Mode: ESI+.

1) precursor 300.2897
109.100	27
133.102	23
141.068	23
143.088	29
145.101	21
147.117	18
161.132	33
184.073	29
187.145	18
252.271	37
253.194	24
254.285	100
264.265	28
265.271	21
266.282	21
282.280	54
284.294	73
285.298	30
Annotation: Neutral losses: H2O to 282.280, CH2O2 to 254.285. Peaks explained: 282.280 C18H36NO+, 254.285 C17H36N+, 252.271 C17H34N+. Composition C18H38NO2+; not identified further. It comes off at 3.3 min.

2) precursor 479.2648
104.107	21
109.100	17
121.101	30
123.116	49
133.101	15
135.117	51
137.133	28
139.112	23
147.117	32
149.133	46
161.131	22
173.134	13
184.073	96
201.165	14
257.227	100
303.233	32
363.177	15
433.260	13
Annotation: Neutral losses: CH2O2 to 433.260, C6H8O6 to 303.233. Small ions: 149.133 C11H17+, 147.117 C11H15+, 139.112 C9H15O+, 137.133 C10H17+, 135.117 C10H15+, 133.101 C10H13+, 121.101 C9H13+, 104.107 C5H14NO+. It comes off at 3.4 min.

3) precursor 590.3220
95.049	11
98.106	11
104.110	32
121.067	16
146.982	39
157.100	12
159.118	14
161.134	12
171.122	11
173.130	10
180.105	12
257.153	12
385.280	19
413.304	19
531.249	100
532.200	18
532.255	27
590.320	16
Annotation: Neutral losses: C3H9N to 531.249. Peaks explained: 531.249 C27H41NaO7P+, 159.118 C12H15+, 146.982 C2H5NaO4P+. Tentatively the lipid LPC 22:6 (C30H50NO7P, [M+Na]+). It comes off at 3.4 min.

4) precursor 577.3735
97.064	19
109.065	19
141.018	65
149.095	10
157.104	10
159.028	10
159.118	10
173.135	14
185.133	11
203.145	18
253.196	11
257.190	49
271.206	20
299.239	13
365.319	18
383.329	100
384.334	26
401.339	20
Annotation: Peaks explained: 383.329 C27H43O+, 141.018 C6H5O4+. C33H53O8+; most likely C33H52O8 as [M+H]+. No structure assigned. Class: Steroids and steroid derivatives. It comes off at 3.5 min.

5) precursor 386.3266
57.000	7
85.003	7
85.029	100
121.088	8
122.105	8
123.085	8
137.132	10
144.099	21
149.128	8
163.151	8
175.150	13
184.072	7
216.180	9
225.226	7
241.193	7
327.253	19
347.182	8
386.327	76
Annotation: Neutral losses: C3H9N to 327.253. Fragments: 327.253 C19H35O4+, 137.132 C10H17+, 85.029 C4H5O2+. Best ion formula, uncertain: C22H44NO4+. Class: Fatty Acyls. It comes off at 3.7 min.

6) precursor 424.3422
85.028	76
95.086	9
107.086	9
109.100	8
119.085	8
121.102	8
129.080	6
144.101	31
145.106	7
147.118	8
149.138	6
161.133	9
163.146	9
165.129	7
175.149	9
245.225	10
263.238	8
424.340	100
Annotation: Main product ions: 144.101 C7H14NO2+, 85.028 C4H5O2+. Tentatively the lipid CAR 18:2 (C25H46NO4, [M]+). It comes off at 3.8 min.

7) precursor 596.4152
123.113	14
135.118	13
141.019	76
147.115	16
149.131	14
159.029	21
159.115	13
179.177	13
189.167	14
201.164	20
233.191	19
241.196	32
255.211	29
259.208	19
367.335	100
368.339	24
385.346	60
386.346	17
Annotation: Fragment formulas: 385.346 C27H45O+, 367.335 C27H43+, 141.019 C6H5O4+. C33H58NO8+; most likely C33H54O8 as [M+NH4]+. No structure assigned. Class: Steroids and steroid derivatives. It comes off at 3.9 min.

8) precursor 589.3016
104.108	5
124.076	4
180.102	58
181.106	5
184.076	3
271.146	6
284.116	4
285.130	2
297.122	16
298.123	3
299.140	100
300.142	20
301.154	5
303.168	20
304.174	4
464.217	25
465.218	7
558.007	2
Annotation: Peaks explained: 464.217 C26H30N3O5+, 303.168 C12H23N4O5+, 299.140 C17H19N2O3+, 180.102 C10H14NO2+. [M+H]+ of C33H40N4O6; a weak lead is C=CC1=C(C)C(Cc2[nH]c(Cc3[nH]c(C=C4NC(=O)C(C)=C4CC)c(C)c3CCC(=O)O)c(CCC(=O)O)c2C)NC1=O or something close to it. Class: Tetrapyrroles and derivatives. It comes off at 4.0 min.

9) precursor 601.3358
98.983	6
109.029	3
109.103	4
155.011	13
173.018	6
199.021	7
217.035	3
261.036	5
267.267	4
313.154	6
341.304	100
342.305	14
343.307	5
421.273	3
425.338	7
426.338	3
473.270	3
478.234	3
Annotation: Main product ions: 425.338 C22H50O5P+, 341.304 C21H41O3+, 155.011 C3H8O5P+, 98.983 H4O4P+. Probably LPI 18:0, C27H53O12P, as [M+H]+. It comes off at 4.0 min.

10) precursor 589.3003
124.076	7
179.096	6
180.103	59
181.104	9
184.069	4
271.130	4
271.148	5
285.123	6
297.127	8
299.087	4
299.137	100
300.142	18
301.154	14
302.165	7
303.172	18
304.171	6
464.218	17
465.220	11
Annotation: Main product ions: 464.218 C26H30N3O5+, 303.172 C17H23N2O3+, 301.154 C17H21N2O3+, 180.103 C10H14NO2+. [M+H]+ of C33H40N4O6; a weak lead is C=CC1=C(C)C(Cc2[nH]c(Cc3[nH]c(C=C4NC(=O)C(C)=C4CC)c(C)c3CCC(=O)O)c(CCC(=O)O)c2C)NC1=O or something close to it. Class: Tetrapyrroles and derivatives. It comes off at 4.0 min.

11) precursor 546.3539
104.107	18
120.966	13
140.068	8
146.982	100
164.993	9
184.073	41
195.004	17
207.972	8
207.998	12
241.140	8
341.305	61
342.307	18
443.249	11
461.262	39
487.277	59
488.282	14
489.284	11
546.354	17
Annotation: Probably LPC 18:0, C26H54NO7P, as [M+Na]+. It comes off at 4.2 min.

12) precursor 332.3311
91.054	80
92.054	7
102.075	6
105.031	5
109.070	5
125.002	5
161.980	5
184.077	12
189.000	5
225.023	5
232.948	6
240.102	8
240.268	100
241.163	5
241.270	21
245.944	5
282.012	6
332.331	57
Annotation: Composition C23H42N+; not identified further. Class: Benzene and substituted derivatives. A better scan would help confirm this. It comes off at 4.2 min.

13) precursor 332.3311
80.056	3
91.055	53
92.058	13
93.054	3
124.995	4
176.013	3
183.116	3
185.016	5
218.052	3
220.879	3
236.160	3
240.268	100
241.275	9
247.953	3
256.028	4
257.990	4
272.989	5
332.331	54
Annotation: Composition C23H42N+; not identified further. Class: Benzene and substituted derivatives. A better scan would help confirm this. It comes off at 4.2 min.

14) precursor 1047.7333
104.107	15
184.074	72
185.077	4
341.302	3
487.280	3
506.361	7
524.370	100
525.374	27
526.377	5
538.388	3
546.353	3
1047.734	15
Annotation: Fragments: 184.074 C5H15NO4P+, 104.107 C5H14NO+. Composition C52H109N2O14P2+; not identified further. Much of the strong signal is not assigned to this ion. It comes off at 4.2 min.

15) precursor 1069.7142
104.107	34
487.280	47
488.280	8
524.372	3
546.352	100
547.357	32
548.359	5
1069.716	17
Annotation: Composition C52H108N2NaO14P2+; not identified further. Much of the strong signal is not assigned to this ion. It comes off at 4.3 min.

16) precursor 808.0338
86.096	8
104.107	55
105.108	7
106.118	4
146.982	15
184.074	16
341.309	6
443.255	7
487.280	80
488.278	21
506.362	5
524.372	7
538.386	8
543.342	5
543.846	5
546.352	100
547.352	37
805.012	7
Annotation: Small ions: 104.107 C5H14NO+, 86.096 C5H12N+. It comes off at 4.3 min.

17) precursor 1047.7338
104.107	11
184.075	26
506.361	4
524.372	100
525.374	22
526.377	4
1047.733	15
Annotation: Composition C52H109N2O14P2+; not identified further. Much of the strong signal is not assigned to this ion. It comes off at 4.3 min.

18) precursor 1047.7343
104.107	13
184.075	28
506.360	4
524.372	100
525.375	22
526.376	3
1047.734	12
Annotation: Composition C52H109N2O14P2+; not identified further. Much of the strong signal is not assigned to this ion. It comes off at 4.4 min.

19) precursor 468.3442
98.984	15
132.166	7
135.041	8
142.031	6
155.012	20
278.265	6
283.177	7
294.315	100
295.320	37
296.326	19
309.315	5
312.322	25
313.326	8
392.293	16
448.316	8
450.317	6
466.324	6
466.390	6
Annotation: C23H51NO6P+; most likely C23H50NO6P as [M+H]+. No structure assigned. A better scan would help confirm this. It comes off at 4.4 min.

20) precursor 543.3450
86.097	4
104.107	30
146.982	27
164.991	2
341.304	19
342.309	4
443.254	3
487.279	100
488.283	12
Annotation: Best ion formula, uncertain: C27H53NaO7P+. Another ion of the same compound would help confirm this. It comes off at 4.4 min.

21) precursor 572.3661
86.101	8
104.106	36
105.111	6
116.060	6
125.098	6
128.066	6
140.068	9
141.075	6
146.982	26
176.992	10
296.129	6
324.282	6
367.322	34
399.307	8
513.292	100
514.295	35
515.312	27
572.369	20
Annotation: Neutral losses: C3H9N to 513.292. Fragments: 515.312 C25H49NaO7P+, 513.292 C25H47NaO7P+, 367.322 C23H43O3+. Tentatively the lipid LPC 20:1 (C28H56NO7P, [M+Na]+). It comes off at 4.5 min.

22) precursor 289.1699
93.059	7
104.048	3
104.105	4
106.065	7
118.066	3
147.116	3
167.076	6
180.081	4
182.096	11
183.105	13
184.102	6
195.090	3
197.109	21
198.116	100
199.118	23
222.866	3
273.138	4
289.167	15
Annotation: Main product ions: 273.138 C19H17N2+, 197.109 C13H13N2+, 182.096 C13H12N+, 180.081 C13H10N+, 106.065 C7H8N+. Tentatively DTPD, Cc1ccccc1Nc1ccc(Nc2ccccc2C)cc1 (C20H20N2, [M+H]+). Class: Benzene and substituted derivatives. It comes off at 4.5 min.
Structure candidates for C20H20N2 [M+H]+, most likely first: DTPD, Cc1ccccc1Nc1ccc(Nc2ccccc2C)cc1, p=66% | 1-N,4-N-bis(4-methylphenyl)benzene-1,4-diamine, Cc1ccc(Nc2ccc(Nc3ccc(C)cc3)cc2)cc1, p=8% | 1-N,4-N-bis(3-methylphenyl)benzene-1,4-diamine, Cc1cccc(Nc2ccc(Nc3cccc(C)c3)cc2)c1, p=3% | not listed, p=23%

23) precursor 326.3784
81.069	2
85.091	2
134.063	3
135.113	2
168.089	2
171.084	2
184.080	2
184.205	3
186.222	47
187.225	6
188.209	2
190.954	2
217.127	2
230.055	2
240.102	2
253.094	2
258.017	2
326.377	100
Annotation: Main product ions: 186.222 C12H28N+, 184.205 C12H26N+. [M]+ of C22H48N; probably Didecyl-dimethylammonium, CCCCCCCCCC[N+](C)(C)CCCCCCCCCC or a near isomer. Class: Organonitrogen compounds. It comes off at 4.5 min.
Structure candidates for C22H48N [M]+, most likely first: Didecyl-dimethylammonium, CCCCCCCCCC[N+](C)(C)CCCCCCCCCC, p=34% | not listed, p=66%

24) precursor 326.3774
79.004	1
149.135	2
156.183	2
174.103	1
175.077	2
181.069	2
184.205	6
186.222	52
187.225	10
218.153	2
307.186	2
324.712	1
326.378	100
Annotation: [M]+ of C22H48N; a weak lead is Didecyl-dimethylammonium, CCCCCCCCCC[N+](C)(C)CCCCCCCCCC or something close to it. Class: Organonitrogen compounds. A better scan would help confirm this. It comes off at 4.5 min.
Structure candidates for C22H48N [M]+, most likely first: Didecyl-dimethylammonium, CCCCCCCCCC[N+](C)(C)CCCCCCCCCC, p=54% | not listed, p=46%

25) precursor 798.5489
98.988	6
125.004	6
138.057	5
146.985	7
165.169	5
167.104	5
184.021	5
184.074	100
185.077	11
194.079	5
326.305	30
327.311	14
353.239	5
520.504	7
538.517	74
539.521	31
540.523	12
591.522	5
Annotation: Fragments: 538.517 C34H68NO3+, 184.074 C5H15NO4P+. C40H81NO12P+; most likely C40H80NO12P as [M+H]+. No structure assigned. Class: Sphingolipids. It comes off at 4.7 min.

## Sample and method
Organism or sample type: Mus musculus
MS platform: impact
Material: feces
Genotype: ApoE knockout
Study: ApoE-Knockout Mice Hypoxia Antibiotics
